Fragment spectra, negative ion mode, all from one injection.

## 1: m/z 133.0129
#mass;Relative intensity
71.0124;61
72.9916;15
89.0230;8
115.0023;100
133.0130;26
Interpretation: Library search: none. Formula: undetermined. Neutral losses: H2O to 115.0023, C2H4O2 to 72.9916. CE 27.5.

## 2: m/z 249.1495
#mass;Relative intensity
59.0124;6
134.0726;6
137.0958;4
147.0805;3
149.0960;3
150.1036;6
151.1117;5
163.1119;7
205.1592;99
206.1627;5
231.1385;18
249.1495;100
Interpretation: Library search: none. Formula: undetermined. Neutral losses: H2O to 231.1385, CO2 to 205.1592. CE 27.5.

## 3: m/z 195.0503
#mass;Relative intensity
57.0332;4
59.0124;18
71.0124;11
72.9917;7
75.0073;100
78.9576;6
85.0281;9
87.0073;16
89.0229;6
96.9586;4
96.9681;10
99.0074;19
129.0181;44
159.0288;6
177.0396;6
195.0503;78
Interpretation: Tentative composition C6H11O7-. The call may need more than this one scan. CE 27.5.

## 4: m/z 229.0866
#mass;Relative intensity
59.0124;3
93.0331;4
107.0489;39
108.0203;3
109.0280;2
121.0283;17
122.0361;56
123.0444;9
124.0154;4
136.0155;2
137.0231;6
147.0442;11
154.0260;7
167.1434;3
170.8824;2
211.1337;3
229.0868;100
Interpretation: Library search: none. Formula: undetermined. Low-mass fragments fit 122.0361 C5H4N3O-, 108.0203 C4H2N3O-. CE 27.5.

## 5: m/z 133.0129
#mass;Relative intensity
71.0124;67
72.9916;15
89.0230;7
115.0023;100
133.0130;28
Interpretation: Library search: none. Formula: undetermined. Neutral losses: H2O to 115.0023, C2H4O2 to 72.9916. CE 27.5.

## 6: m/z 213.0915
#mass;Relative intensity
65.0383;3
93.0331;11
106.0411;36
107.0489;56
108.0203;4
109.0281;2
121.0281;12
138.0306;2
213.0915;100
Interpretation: The ion at 106.0411 would be the monomer if this is a proton-bound dimer. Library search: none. Formula: undetermined. Low-mass fragments fit 106.0411 C5H4N3-. CE 27.5.

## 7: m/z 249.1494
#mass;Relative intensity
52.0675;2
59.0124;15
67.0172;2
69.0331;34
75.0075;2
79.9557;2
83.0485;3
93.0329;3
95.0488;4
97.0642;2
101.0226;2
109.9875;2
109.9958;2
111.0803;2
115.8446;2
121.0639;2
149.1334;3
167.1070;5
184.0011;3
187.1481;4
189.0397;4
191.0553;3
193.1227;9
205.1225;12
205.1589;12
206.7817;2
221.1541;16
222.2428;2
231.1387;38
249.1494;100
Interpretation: Tentative composition C15H21O3-. The call may need more than this one scan. CE 27.5.

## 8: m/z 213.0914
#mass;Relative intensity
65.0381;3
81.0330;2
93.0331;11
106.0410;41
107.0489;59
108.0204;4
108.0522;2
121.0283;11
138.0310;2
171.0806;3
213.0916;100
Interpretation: The ion at 106.0410 would be the monomer if this is a proton-bound dimer. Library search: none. Tentative formulas, best first: C9H14ClN4-, score 0.32. Low-mass fragments fit 106.0410 C5H4N3-. CE 27.5.

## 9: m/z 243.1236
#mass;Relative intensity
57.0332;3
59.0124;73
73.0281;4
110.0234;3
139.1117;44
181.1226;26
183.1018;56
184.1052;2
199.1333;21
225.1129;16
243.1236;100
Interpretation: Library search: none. Formula: undetermined. Neutral losses: H2O to 225.1129, CO2 to 199.1333, C2H4O2 to 183.1018. CE 27.5.

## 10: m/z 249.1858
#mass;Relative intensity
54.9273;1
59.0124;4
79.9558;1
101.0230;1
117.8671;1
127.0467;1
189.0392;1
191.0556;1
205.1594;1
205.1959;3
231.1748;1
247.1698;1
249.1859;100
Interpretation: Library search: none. Formula: undetermined. Neutral losses: H2O to 231.1748, CO2 to 205.1959. CE 27.5.

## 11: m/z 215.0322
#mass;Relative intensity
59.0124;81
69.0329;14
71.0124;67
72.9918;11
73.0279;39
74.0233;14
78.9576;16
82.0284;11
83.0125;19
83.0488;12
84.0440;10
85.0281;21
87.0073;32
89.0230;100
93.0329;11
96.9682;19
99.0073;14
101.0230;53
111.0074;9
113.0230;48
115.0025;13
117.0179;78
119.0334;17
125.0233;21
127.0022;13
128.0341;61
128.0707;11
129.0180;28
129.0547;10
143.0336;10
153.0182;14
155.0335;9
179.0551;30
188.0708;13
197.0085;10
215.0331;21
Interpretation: Tentative composition C5H12O7P-. The call may need more than this one scan. CE 27.5.

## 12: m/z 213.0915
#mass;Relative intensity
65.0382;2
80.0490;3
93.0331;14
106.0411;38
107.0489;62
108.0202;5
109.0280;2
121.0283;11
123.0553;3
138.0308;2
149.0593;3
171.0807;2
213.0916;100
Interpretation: The ion at 106.0411 would be the monomer if this is a proton-bound dimer. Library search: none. Formula: undetermined. Low-mass fragments fit 106.0411 C5H4N3-. CE 27.5.

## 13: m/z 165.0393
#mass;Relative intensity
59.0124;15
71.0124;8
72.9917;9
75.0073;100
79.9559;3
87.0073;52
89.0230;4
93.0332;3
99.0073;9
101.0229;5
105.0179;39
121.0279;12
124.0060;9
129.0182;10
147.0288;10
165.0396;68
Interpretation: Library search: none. Formula: undetermined. Neutral losses: H2O to 147.0288, C2H4O2 to 105.0179. CE 27.5.

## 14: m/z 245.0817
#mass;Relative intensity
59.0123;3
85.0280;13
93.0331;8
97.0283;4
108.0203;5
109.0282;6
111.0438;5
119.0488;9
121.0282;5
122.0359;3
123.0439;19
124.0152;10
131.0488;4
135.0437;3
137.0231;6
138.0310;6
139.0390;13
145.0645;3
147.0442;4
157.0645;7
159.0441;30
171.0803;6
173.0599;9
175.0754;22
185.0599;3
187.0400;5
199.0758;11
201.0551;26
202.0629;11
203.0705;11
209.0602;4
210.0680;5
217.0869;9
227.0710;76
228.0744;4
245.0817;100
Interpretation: Ion formula C14H13O4-; adduct and structure open. CE 27.5.

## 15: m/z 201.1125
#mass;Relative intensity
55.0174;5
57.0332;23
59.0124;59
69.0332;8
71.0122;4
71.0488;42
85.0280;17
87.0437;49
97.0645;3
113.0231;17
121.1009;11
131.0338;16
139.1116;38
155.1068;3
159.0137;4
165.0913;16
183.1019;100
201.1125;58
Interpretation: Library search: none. Formula: undetermined. Neutral losses: H2O to 183.1019, 2 H2O to 165.0913. CE 27.5.

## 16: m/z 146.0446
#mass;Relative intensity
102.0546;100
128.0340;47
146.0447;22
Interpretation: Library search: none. Formula: undetermined. Neutral losses: H2O to 128.0340, CO2 to 102.0546. CE 27.5.

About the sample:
Species named by the depositors: Marchantia polymorpha
Mass spectrometer: Q Exactive
Study: Reference metabolome of Marchantia polymorpha, several tissues, redundant spectra removed
